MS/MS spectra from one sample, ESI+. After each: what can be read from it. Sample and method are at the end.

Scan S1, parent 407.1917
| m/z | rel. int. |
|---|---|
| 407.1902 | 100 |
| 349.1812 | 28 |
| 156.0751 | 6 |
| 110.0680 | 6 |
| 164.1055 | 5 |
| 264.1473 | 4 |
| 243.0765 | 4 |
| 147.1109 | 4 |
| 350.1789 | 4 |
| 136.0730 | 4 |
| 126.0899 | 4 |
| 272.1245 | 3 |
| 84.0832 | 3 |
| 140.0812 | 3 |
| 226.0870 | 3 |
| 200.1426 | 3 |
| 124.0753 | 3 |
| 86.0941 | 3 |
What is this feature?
By mass alone: 164.1055 C10H14NO+, 156.0751 C6H10N3O2+, 147.1109 C6H15N2O2+, 124.0753 C7H10NO+. Retention 172 s.

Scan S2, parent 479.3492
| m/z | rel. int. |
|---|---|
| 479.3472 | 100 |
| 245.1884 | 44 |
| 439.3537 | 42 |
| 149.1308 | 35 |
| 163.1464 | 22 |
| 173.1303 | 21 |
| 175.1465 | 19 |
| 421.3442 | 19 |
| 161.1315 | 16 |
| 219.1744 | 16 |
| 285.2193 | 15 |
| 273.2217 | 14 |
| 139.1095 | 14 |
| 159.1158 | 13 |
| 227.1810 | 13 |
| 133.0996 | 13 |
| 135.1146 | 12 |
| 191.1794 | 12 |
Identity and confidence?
By mass alone: 173.1303 C13H17+, 163.1464 C12H19+, 161.1315 C12H17+, 159.1158 C12H15+, 149.1308 C11H17+, 133.0996 C10H13+. Retention 445 s.

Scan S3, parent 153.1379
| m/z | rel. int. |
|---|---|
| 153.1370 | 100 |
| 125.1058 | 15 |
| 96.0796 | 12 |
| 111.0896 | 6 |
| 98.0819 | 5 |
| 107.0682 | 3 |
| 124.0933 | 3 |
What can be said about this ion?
Tentative composition C9H17N2+. This scan alone may not settle the call. Estimated probability 0.83. Retention 727 s.
Peak formulas, by exact mass: 96.0796 = C6H10N+ | 125.1058 = C7H13N2+ | 153.1370 = precursor

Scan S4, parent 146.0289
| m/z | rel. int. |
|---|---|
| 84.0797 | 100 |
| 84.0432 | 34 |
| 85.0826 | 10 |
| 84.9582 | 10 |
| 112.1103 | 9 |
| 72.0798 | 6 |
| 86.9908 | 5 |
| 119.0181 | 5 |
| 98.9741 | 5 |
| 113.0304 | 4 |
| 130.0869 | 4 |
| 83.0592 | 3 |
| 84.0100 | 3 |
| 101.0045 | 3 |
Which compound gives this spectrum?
Unknown. Retention 13 s.

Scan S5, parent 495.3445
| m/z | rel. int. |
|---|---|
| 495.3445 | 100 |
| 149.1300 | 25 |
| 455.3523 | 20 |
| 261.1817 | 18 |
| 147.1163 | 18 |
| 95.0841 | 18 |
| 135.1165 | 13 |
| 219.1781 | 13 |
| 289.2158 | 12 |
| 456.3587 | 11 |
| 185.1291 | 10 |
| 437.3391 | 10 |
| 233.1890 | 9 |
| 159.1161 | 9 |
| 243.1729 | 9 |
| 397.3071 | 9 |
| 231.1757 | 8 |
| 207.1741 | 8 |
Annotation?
By mass alone: 159.1161 C12H15+, 95.0841 C7H11+. Retention 412 s.

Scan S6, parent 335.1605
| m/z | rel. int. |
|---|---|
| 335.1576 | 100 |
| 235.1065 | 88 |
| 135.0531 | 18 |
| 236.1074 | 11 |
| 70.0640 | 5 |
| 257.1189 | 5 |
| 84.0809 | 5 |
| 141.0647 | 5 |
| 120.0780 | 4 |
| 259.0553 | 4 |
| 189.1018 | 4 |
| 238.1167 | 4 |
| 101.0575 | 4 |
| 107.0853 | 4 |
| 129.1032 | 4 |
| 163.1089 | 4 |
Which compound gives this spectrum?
By mass alone: 141.0647 C6H9N2O2+, 70.0640 C4H8N+. Retention 164 s.

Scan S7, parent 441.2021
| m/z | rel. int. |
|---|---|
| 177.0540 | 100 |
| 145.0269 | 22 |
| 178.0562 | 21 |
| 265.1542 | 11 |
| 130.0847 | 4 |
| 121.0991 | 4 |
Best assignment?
Likely Diferuloyl putrescine, COc1cc(C=CC(=O)NCCCCNC(=O)C=Cc2ccc(O)c(OC)c2)ccc1O (C24H28N2O6, [M+H]+). This scan alone may not settle the call. Estimated probability 0.80. Retention 243 s.
Peak formulas, by exact mass: 121.0991 = C9H13+ | 130.0847 = C6H12NO2+ | 145.0269 = C9H5O2+ | 177.0540 = C10H9O3+ feruloyl acylium
Structure candidates for C24H28N2O6 [M+H]+, most likely first: Diferuloyl putrescine, COc1cc(C=CC(=O)NCCCCNC(=O)C=Cc2ccc(O)c(OC)c2)ccc1O: 80% | not listed: 20%

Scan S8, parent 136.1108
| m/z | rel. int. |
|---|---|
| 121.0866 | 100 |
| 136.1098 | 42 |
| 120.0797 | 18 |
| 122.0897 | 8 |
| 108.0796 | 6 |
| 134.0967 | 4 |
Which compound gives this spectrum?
By mass alone: 120.0797 C8H10N+, 108.0796 C7H10N+. Retention 726 s.

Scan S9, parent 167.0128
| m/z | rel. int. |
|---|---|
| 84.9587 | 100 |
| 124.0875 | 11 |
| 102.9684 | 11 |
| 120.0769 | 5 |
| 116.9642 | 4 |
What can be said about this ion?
Reads as inorganic or metal-containing ion. Estimated probability 0.80. Retention 751 s.

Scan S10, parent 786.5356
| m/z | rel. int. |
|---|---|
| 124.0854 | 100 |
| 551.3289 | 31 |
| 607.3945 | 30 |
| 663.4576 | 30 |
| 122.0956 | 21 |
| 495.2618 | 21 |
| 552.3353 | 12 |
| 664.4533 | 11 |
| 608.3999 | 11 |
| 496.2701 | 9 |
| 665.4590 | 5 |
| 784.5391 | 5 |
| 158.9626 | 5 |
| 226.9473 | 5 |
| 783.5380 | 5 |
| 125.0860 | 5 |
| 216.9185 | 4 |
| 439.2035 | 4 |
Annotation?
By mass alone: 124.0854 C6H10N3+, 122.0956 C8H12N+. Retention 674 s.

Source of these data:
Species: Mus musculus
Mass spectrometer: maXis
Sample metadata: time: day 9 of C21; material: feces; treatment: control virus (no DREADD) with C21; genotype: TH-Cre
Keywords: mouse, enteric nervous system
